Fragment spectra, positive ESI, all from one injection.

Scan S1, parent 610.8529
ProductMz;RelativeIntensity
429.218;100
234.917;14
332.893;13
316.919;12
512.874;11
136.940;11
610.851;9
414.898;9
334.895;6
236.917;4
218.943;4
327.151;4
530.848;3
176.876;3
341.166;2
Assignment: Likely inorganic or metal-containing ion. Confidence 0.80. RT 27 s.

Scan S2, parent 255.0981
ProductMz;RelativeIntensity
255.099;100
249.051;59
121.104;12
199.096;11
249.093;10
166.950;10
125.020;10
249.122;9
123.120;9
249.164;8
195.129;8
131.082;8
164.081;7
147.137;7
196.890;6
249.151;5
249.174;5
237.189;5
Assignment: Low-mass fragments fit 147.137 C8H19O2+. No formula scored well. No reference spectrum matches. RT 28 s.

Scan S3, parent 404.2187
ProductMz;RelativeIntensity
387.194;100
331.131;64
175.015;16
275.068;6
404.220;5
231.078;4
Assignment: Neutral losses: NH3 to 387.194. Formula candidates: C21H30N3O5+ (score 0.81, explains 96%); C19H35NO6P+ (score 0.09, explains 96%). Under C21H30N3O5+: fragment formulas: 387.194 C21H27N2O5+, 331.131 C17H19N2O5+, 275.068 C13H11N2O5+. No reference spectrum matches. RT 43 s.

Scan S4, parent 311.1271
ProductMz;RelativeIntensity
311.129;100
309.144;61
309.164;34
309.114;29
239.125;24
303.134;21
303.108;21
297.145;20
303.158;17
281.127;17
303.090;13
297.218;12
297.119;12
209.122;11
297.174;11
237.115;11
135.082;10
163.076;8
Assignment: Best ion formula, uncertain: C19H19O4+. This spectrum alone may not be enough to confirm it. Some main peaks are unassigned, so the spectrum may be mixed. RT 32 s.

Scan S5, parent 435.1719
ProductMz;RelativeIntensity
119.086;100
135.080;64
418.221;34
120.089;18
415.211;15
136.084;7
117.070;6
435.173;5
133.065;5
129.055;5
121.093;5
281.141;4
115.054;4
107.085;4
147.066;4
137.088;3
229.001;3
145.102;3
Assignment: Low-mass fragments fit 119.086 C9H11+, 117.070 C9H9+. No formula scored well. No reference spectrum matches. RT 34 s.

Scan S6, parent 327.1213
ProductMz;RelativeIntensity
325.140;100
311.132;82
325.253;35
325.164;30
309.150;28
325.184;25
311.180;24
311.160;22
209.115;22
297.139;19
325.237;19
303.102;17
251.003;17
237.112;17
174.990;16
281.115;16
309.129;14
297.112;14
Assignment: Neutral losses: CH2O to 297.112, CH2O2 to 281.115. No formula scored well. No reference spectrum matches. RT 32 s.

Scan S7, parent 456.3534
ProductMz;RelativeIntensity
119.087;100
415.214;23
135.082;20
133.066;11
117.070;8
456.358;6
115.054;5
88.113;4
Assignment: Formula candidates: C26H50NO3S+ (score 0.58, explains 77%). Top candidate: [M+H]+ of C26H49NO3S. Under C26H50NO3S+: fragments: 135.082 C9H11O+, 133.066 C9H9O+, 119.087 C9H11+, 117.070 C9H9+, 115.054 C9H7+. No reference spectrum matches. RT 47 s.

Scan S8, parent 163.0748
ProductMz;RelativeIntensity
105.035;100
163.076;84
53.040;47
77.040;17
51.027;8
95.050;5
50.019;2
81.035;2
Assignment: Best ion formula, uncertain: C10H11O2+. This spectrum alone may not be enough to confirm it. Confidence 0.54. RT 31 s.
Peak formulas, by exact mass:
163.076: C10H11O2+ precursor
105.035: C7H5O+ loss of C3H6O
95.050: C6H7O+ loss of C4H4O
Structure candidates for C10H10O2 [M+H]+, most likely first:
14% Allyl benzoate, C=CCOC(=O)c1ccccc1
3% Benzoylacetone, CC(=O)CC(=O)c1ccccc1
83% none of these

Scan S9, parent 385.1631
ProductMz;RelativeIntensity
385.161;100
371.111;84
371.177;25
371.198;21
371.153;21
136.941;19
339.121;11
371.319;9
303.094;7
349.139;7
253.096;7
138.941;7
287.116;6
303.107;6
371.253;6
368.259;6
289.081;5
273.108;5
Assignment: Best ion formula, uncertain: C20H26NaO6+. Some main peaks are unassigned, so the spectrum may be mixed. RT 29 s.

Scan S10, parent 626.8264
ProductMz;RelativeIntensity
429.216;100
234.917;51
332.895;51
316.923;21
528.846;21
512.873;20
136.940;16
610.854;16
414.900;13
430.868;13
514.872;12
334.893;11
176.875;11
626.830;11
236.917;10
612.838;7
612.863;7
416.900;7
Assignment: Likely inorganic or metal-containing ion. Confidence 0.80. RT 28 s.

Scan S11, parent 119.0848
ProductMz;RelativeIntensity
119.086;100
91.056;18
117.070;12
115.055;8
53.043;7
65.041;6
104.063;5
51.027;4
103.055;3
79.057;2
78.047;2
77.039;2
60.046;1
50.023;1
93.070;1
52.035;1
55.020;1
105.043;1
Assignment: Low-mass fragments fit 117.070 C9H9+, 103.055 C8H7+, 77.039 C6H5+. No formula scored well. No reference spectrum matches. RT 41 s.

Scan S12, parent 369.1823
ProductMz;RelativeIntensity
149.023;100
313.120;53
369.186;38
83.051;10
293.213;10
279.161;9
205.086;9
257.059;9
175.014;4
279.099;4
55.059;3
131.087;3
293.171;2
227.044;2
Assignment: Likely formula C21H24N2O4 ([M+H]+, ion C21H25N2O4+). Confidence 0.82. RT 46 s.
Peak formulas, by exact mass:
313.120: C17H17N2O4+ loss of C4H8
205.086: C12H13O3+
149.023: C8H5O3+

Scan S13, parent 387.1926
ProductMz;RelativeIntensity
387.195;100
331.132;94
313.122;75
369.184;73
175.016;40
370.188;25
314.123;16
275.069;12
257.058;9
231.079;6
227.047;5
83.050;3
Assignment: Best ion formula, uncertain: C21H27N2O5+. This ion alone may not settle the call. Some main peaks are unassigned, so the spectrum may be mixed. RT 47 s.

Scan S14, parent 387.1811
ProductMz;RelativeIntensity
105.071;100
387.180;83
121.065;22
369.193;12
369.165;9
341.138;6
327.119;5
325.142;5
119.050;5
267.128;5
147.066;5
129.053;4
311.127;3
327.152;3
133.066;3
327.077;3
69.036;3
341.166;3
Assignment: Likely formula C22H26O6 ([M+H]+, ion C22H27O6+). Confidence 0.75. RT 32 s.
Peak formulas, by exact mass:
387.180: C22H27O6+ precursor
341.138: C20H21O5+ loss of C2H6O
325.142: C20H21O4+ loss of C2H6O2
147.066: C6H11O4+
121.065: C8H9O+
119.050: C8H7O+
105.071: C8H9+
Structure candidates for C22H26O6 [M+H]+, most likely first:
38% Cc1ccc(C2OC3COC(c4ccc(C)cc4)OC3C(C(O)CO)O2)cc1
6% Cc1ccc(C2OC3COC(c4ccccc4C)OC3C(C(O)CO)O2)cc1
5% Cc1ccccc1C1OC2COC(c3ccccc3C)OC2C(C(O)CO)O1
4% Cc1cccc(C2OC3COC(c4cccc(C)c4)OC3C(C(O)CO)O2)c1
47% none of these

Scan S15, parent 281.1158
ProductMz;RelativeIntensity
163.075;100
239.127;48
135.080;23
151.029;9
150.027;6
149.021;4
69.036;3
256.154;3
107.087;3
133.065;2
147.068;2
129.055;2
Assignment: Best ion formula, uncertain: C13H17N2O5+. This spectrum alone may not be enough to confirm it. Confidence 0.77. RT 31 s.
Peak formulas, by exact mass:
163.075: C10H11O2+
135.080: C9H11O+
Structure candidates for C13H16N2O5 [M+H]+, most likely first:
53% H-phe-asp-oh, NC(Cc1ccccc1)C(=O)NC(CC(=O)O)C(=O)O
47% none of these

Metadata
Organism: Mus musculus
Genotype: wild type
Time: 1 year old
Material: retinal tissue
Title: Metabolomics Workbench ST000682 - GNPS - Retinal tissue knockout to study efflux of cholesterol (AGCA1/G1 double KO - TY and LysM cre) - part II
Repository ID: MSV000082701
